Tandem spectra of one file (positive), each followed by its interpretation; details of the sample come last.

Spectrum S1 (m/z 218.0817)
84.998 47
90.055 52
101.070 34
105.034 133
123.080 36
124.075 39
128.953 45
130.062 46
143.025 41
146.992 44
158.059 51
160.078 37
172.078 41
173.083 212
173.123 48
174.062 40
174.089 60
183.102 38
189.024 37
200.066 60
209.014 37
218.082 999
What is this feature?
Ion C12H12NO3+, likely [M+H]+ of C12H11NO3; structure open. RT = 0.7 min

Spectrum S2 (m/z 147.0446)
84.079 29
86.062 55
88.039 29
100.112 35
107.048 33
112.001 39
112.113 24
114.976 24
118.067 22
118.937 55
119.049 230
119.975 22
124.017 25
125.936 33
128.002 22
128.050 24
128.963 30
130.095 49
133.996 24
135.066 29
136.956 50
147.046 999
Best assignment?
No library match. Formula: undetermined. Precursor loses CO to 119.049. RT = 0.7 min

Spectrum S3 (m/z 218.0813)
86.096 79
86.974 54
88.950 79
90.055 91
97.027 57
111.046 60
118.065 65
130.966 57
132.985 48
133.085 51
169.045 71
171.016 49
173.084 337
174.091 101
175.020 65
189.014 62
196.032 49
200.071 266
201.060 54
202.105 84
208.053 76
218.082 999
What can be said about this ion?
Ion C12H12NO3+, likely [M+H]+ of C12H11NO3; structure open. RT = 0.7 min

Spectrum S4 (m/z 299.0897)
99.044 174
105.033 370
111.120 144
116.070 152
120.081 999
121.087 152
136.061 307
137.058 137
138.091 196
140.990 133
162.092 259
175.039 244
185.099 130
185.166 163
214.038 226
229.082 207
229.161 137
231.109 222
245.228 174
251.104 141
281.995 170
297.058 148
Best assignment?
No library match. Formula: undetermined. Low-mass fragments fit 138.091 C8H12NO+, 136.061 C5H6N5+, 120.081 C8H10N+, 116.070 C5H10NO2+, 99.044 C5H7O2+. Often a marker: 136.061 (protonated adenine), 120.081 (phenylalanine immonium); isomers are possible. RT = 0.7 min

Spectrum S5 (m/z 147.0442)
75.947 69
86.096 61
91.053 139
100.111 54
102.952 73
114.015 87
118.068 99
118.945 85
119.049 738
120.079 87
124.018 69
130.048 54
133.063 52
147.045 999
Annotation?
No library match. Formula candidates: C9H7O2+ (score 0.16, explains 21%). Precursor loses CO to 119.049. RT = 0.7 min

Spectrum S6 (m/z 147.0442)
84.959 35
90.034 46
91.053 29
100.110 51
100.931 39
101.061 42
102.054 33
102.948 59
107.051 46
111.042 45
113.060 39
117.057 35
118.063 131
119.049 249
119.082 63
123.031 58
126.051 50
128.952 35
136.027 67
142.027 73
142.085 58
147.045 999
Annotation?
Ion formula C9H7O2+; adduct and structure open. RT = 0.7 min

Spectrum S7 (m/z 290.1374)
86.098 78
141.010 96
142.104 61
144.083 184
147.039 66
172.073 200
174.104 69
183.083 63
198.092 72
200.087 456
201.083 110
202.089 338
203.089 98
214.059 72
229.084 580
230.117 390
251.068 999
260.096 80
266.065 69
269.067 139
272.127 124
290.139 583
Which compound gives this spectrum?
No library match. Formula: undetermined. Precursor loses H2O to 272.127, C2H4O2 to 230.117. RT = 0.7 min

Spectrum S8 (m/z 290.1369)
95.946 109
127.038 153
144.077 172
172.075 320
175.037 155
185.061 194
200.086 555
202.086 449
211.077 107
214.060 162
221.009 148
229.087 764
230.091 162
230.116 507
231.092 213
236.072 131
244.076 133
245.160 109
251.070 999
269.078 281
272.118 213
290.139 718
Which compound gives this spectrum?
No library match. Formula: undetermined. Precursor loses C2H4O2 to 230.116. Low-mass fragments fit 144.077 C5H10N3O2+. RT = 0.8 min

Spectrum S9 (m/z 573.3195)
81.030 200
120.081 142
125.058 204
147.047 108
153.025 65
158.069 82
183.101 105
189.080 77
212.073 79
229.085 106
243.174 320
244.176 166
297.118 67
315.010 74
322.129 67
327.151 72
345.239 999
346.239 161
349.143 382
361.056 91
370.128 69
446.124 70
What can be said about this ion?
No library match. Formula: undetermined. Low-mass fragments fit 120.081 C8H10N+. RT = 0.8 min

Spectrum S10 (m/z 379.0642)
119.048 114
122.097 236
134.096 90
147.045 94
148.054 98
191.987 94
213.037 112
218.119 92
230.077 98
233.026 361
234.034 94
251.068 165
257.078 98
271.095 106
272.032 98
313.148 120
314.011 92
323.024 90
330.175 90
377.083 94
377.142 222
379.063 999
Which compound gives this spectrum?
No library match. Formula: undetermined. Low-mass fragments fit 122.097 C8H12N+. RT = 0.8 min

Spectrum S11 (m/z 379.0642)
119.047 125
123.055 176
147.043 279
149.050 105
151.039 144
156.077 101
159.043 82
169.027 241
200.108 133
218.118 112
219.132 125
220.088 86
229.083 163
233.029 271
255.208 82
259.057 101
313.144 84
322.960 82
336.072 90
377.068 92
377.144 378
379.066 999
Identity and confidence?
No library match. Formula: undetermined. Low-mass fragments fit 156.077 C6H10N3O2+, 123.055 C6H7N2O+. RT = 0.8 min

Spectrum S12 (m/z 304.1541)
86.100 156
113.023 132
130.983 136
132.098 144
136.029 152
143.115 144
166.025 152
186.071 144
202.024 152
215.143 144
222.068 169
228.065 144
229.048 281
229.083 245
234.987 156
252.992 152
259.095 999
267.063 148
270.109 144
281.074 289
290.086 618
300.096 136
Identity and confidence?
Ion formula probably C17H22NO4+. This scan alone may not settle the call. Much of the strong signal is not assigned to this ion. RT = 0.8 min

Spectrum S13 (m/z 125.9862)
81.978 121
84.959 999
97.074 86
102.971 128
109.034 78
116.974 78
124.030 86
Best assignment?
Likely calcium adduct ion: CaC3H4NO2+. RT = 0.8 min

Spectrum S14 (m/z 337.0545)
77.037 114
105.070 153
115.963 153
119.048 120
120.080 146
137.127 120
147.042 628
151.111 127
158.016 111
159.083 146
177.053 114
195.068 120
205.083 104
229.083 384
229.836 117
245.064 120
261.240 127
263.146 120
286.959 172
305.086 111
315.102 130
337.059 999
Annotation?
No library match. Formula: undetermined. Low-mass fragments fit 120.080 C8H10N+, 105.070 C8H9+. Often a marker: 120.080 (phenylalanine immonium); isomers are possible. RT = 0.9 min

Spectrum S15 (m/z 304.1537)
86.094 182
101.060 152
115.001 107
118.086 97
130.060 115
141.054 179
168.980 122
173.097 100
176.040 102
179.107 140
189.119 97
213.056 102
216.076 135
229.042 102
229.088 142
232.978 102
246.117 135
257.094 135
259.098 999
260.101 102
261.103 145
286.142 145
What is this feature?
Ion formula probably C17H22NO4+. This scan alone may not settle the call. RT = 0.9 min

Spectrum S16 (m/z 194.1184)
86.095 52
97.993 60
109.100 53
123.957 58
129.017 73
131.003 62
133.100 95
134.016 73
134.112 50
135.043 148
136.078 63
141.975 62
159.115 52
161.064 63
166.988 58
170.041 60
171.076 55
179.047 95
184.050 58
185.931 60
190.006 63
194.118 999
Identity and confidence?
Ion formula probably C11H16NO2+. This scan alone may not settle the call. RT = 0.9 min

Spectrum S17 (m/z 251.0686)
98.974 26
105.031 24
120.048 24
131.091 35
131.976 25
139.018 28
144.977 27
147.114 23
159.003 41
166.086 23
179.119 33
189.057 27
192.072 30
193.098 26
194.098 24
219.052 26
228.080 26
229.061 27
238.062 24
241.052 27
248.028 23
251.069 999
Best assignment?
Ion formula probably C14H12NaO3+. Another ion of the same compound would help confirm this. RT = 0.9 min

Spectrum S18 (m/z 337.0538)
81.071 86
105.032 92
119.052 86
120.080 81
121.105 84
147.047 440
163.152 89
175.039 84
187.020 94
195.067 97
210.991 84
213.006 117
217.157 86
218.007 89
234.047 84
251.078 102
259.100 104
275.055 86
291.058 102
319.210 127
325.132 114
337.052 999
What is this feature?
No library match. Formula: undetermined. Low-mass fragments fit 120.080 C8H10N+. Often a marker: 120.080 (phenylalanine immonium); isomers are possible. RT = 1.0 min

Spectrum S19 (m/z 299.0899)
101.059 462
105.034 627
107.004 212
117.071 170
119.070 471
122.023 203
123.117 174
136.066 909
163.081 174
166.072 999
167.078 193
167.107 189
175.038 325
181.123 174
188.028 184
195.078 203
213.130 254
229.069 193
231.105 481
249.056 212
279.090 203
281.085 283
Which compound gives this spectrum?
Ion formula probably C15H16NaO5+. This scan alone may not settle the call. Much of the strong signal is not assigned to this ion. RT = 1.0 min

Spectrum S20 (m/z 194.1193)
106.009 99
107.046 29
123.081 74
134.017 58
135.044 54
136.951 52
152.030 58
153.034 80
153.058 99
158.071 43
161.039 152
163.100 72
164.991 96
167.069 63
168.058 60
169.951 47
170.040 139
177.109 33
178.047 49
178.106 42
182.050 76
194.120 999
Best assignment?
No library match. Formula: undetermined. Low-mass fragments fit 123.081 C8H11O+. RT = 1.0 min

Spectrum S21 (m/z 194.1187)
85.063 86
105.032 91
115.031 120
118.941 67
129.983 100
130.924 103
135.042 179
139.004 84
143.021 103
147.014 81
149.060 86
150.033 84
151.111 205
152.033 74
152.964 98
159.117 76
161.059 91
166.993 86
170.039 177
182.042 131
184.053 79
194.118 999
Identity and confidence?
Ion formula probably C11H16NO2+. This scan alone may not settle the call. RT = 1.0 min

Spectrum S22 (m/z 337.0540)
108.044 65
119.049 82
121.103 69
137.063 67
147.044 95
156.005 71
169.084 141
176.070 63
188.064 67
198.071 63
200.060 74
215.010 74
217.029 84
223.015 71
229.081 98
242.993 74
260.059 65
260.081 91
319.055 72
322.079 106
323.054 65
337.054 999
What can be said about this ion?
Ion formula probably C13H14NaO9+. This scan alone may not settle the call. RT = 1.0 min

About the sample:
Species: Citrus sinensis
MS platform: maXis 4G
Preparation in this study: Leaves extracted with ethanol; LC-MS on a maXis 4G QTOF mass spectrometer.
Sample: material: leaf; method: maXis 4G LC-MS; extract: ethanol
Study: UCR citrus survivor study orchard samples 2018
